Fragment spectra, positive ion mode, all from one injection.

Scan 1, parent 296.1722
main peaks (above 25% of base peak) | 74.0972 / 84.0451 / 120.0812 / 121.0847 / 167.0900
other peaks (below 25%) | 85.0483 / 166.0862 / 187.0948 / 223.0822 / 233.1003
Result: Small ions: 120.0812 C8H10N+, 84.0451 C4H6NO+, 74.0972 C4H12N+. Elutes at 189 s.

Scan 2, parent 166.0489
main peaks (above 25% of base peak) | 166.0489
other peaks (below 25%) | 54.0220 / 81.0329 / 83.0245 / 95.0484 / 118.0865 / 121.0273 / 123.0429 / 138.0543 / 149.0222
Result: Precursor loses NH3 to 149.0222, CO to 138.0543, HNCO to 123.0429, CH3NO to 121.0273. Elutes at 185 s.

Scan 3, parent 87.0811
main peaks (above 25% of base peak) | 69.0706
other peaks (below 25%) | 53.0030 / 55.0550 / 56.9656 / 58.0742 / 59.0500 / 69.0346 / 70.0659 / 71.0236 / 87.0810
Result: Ion C5H11O+, likely [M+H]+ of C5H10O; structure open. (p = 0.89). Elutes at 196 s.
Annotated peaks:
  87.0810 precursor
  69.0706 C5H9+ (loss of H2O)
  59.0500 C3H7O+ (loss of C2H4)
  55.0550 C4H7+ (loss of CH4O)
Ranked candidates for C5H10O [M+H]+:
  37% Pentanal, CCCCC=O
  6% Cyclopentanol, OC1CCCC1
  5% 1-Penten-3-ol, C=CC(O)CC
  5% Tetrahydropyran, C1CCOCC1
  47% other

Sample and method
Organism: Synechococcus elongatus
Instrument: Q Exactive HF
Sample: extract: 20% methanol; treatment: CutA protein flow injection; genotype: wild type
Study: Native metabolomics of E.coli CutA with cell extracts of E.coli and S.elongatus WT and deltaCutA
Keywords: CutA, native metabolomics
